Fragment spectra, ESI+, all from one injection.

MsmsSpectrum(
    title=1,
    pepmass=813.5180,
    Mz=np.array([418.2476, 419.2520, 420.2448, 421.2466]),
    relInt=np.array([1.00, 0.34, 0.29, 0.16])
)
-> Ion formula probably C46H76Cl2N2NaO4+. (p = 0.52). It comes off at 7.1 min.

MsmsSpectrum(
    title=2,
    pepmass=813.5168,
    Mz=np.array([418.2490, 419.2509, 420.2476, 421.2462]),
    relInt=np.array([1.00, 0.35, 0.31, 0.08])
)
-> Ion formula probably C46H76Cl2N2NaO4+. (p = 0.52). It comes off at 7.1 min.

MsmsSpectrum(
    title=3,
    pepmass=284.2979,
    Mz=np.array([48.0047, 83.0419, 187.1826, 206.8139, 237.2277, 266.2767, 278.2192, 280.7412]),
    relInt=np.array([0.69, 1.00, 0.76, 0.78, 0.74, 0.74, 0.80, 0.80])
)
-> Ion formula probably C18H38NO+. This scan alone may not settle the call. It comes off at 10.4 min.

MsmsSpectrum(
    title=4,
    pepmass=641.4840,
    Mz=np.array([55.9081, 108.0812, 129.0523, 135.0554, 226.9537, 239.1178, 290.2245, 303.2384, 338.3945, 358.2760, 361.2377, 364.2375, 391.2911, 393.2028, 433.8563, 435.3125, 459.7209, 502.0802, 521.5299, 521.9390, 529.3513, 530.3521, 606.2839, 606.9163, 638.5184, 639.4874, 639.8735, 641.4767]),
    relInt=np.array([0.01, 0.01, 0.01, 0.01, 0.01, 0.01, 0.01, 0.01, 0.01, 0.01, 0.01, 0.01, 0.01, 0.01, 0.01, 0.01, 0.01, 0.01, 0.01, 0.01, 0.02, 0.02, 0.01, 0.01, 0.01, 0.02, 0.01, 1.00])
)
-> Ion formula probably C40H65O6+. This scan alone may not settle the call. It comes off at 11.9 min.

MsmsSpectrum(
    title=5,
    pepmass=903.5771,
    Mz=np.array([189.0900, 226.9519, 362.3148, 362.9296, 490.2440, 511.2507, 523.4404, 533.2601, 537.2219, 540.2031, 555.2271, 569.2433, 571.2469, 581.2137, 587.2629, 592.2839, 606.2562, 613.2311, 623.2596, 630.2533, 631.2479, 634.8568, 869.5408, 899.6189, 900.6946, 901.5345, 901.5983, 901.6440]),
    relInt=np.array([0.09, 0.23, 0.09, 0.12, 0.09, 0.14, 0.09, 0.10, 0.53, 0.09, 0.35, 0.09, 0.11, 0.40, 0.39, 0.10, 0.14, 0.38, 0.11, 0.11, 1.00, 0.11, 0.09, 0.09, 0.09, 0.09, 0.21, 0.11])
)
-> Ion formula probably C56H77N4O6+. What was isolated is the M+2 isotope of that ion. It comes off at 12.2 min.

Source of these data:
Sample origin: Cyanobacteria
MS platform: maXis
Method: maXis instrument
Dataset: Cyanobacterial collection Plate31
